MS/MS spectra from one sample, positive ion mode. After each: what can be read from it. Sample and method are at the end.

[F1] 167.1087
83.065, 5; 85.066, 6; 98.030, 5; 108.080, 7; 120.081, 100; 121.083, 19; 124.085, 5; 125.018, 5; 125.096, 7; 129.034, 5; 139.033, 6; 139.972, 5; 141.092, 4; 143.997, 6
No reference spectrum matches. Formula: undetermined. Observed at 0.6 min.

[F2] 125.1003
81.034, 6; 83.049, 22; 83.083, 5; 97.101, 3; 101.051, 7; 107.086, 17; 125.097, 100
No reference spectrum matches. Formula: undetermined. Observed at 0.9 min.

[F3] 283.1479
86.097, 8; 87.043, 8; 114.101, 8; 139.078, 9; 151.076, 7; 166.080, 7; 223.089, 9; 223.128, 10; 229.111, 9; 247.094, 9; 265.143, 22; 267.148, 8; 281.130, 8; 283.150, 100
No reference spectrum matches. Formula: undetermined. Low-mass fragments fit 151.076 C9H11O2+, 87.043 C4H7O2+. Observed at 1.2 min.

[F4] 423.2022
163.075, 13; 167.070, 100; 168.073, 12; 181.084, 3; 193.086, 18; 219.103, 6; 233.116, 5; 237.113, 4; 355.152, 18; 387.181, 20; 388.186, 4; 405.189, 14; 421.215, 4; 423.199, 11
[M+H]+ of C22H30O8; best candidate, uncertain: 5,5'-Dimethoxysecoisolariciresinol, COc1cc(CC(CO)C(CO)Cc2cc(OC)c(O)c(OC)c2)cc(OC)c1O. Likely class: Dibenzylbutane lignans. Observed at 2.9 min.
Peak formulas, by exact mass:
- 423.199: precursor
- 405.189: C22H29O7+ (H2O lost)
- 387.181: C22H27O6+ (2 H2O lost)
- 193.086: C11H13O3+
- 167.070: C9H11O3+
- 163.075: C10H11O2+
Possible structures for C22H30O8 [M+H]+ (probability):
- 5,5'-Dimethoxysecoisolariciresinol, COc1cc(CC(CO)C(CO)Cc2cc(OC)c(O)c(OC)c2)cc(OC)c1O, p=56%
- something else, p=44%

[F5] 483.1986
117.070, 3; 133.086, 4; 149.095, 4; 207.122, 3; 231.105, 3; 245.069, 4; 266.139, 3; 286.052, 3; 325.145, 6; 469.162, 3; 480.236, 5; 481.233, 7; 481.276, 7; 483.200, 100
Tentative composition C25H32NaO8+. This ion alone may not settle the call. Observed at 3.3 min.

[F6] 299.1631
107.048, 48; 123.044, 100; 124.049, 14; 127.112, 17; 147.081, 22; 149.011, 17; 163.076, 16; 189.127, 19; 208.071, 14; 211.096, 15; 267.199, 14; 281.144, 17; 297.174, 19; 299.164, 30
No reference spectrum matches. Formula: undetermined. Low-mass fragments fit 127.112 C8H15O+, 123.044 C7H7O2+. Observed at 3.9 min.

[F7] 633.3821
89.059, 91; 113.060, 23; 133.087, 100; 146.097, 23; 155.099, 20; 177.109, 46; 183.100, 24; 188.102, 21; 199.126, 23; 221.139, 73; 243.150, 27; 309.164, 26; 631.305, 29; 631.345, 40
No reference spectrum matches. Formula: undetermined. Low-mass fragments fit 146.097 C10H12N+, 133.087 C6H13O3+, 113.060 C6H9O2+, 89.059 C4H9O2+. Commonly read as 133.087 (polyethylene glycol unit), 89.059 (polyethylene glycol unit), though other structures fit. Observed at 4.1 min.

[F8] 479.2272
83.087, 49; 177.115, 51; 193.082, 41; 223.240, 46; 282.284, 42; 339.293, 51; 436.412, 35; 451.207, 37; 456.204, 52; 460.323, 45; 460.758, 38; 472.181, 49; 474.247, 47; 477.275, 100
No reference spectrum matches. Formula: undetermined. Observed at 5.8 min.

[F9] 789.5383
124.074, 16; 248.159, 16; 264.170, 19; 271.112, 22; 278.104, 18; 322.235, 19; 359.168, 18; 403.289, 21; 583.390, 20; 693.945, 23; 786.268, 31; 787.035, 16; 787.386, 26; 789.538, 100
Tentative composition C41H78N2O10P+. Observed at 10.3 min.
